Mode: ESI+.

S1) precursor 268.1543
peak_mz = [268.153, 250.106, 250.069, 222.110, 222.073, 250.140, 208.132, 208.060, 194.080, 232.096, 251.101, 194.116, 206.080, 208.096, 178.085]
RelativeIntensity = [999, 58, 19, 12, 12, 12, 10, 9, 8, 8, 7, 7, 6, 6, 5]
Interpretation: Ion formula C14H22NO4+; adduct and structure open. A better scan would help confirm this. Retention 79 s.

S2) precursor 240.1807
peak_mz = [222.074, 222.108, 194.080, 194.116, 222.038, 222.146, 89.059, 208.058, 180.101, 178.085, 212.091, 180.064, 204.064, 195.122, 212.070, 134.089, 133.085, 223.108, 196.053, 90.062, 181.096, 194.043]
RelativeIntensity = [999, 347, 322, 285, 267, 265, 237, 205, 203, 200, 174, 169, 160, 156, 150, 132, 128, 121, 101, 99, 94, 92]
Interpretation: Ion formula C10H26NO5+; adduct and structure open. A better scan would help confirm this. Retention 75 s.

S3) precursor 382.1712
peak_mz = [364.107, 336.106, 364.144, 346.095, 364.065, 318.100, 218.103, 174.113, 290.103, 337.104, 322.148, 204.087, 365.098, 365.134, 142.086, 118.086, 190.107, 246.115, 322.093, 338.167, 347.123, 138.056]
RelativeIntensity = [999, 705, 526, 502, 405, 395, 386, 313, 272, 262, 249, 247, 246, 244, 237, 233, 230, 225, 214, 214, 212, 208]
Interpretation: Precursor loses C2H4O2 to 322.148. Fragments with one fitting formula: 142.086 C7H12NO2+. Formula: undetermined. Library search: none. Retention 77 s.

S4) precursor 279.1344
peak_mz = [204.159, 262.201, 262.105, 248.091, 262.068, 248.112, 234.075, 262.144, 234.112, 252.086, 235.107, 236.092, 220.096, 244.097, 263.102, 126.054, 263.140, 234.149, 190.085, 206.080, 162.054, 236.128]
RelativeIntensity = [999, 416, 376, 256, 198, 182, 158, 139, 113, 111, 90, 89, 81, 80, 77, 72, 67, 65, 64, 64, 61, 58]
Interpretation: Precursor loses CH5N to 248.091, CH3NO to 234.112, C2H7N to 234.075. Fragments with one fitting formula: 126.054 C6H8NO2+. Formula: undetermined. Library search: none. Retention 78 s.

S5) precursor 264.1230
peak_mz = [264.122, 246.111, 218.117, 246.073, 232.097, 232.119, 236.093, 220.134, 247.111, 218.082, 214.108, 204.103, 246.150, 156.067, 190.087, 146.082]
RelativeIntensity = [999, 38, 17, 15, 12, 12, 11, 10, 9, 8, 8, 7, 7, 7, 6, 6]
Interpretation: Ion formula C14H18NO4+; adduct and structure open. A better scan would help confirm this. Retention 79 s.

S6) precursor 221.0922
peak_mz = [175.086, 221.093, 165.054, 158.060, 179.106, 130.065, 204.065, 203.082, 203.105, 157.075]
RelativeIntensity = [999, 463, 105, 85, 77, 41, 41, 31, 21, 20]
annotation = ["C10H11N2O+ (CH2O2 lost)", "precursor", "C9H9O3+ (C2H4N2 lost)", "C10H8NO+ (CH5NO2 lost)", "", "C9H8N+ (C2H5NO3 lost)", "C11H10NO3+ (NH3 lost)", "", "", ""]
Interpretation: [M+H]+ of C11H12N2O3; best candidate, uncertain: Oxindolylalanine, NC(CC1C(=O)Nc2ccccc21)C(=O)O. (p = 0.62). Retention 80 s.
Structure candidates for C11H12N2O3 [M+H]+, most likely first: 0.62 Oxindolylalanine, NC(CC1C(=O)Nc2ccccc21)C(=O)O; 0.04 O=C(O)C1CC2c3ccccc3NOC2N1; 0.04 2-(3-amino-2-oxo-3,4-dihydro-1H-quinolin-4-yl)acetic acid, NC1C(=O)Nc2ccccc2C1CC(=O)O; 0.03 O=C(O)C1CC2(O)c3ccccc3NC2N1; 0.27 something else

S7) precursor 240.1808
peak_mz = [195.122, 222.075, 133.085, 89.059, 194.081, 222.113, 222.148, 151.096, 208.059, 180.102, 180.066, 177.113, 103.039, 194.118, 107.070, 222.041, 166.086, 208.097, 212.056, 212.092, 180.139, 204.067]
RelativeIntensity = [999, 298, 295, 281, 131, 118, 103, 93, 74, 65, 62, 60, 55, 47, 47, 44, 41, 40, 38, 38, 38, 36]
annotation = ["C8H19O5+ (C2H7N lost)", "", "", "C4H9O2+", "", "", "", "C6H15O4+ (C4H11NO lost)", "", "", "", "", "C4H7O3+", "", "C4H11O3+", "", "", "", "", "", "", ""]
Interpretation: [M+NH4]+ of C10H22O5; best candidate, uncertain: 3,6,9,12-Tetraoxatetradecan-1-ol, CCOCCOCCOCCOCCO. (p = 0.62). Retention 86 s.
Structure candidates for C10H22O5 [M+NH4]+, most likely first: 0.62 3,6,9,12-Tetraoxatetradecan-1-ol, CCOCCOCCOCCOCCO; 0.38 something else

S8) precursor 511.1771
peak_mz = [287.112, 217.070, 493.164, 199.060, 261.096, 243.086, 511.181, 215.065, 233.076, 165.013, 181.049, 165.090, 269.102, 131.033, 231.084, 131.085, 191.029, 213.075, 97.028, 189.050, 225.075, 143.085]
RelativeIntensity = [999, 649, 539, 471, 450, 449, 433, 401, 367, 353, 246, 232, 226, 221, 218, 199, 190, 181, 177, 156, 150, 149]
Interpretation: Precursor loses H2O to 493.164. Fragments with one fitting formula: 143.085 C11H11+, 131.085 C10H11+, 97.028 C5H5O2+. Formula: undetermined. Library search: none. Retention 76 s.

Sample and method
Source given for the study: environmental samples
Acquired on: LTQ Orbitrap Elite
Preparation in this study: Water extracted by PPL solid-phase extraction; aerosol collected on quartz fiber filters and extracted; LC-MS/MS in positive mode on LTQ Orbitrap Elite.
Latitude and longitude as deposited: 32.54 N, 117.13 W
Method: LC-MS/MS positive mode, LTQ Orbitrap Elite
Extract: PPL solid-phase extraction
Site: Border Field
Material: seawater or river water
Setting: surf zone
Title: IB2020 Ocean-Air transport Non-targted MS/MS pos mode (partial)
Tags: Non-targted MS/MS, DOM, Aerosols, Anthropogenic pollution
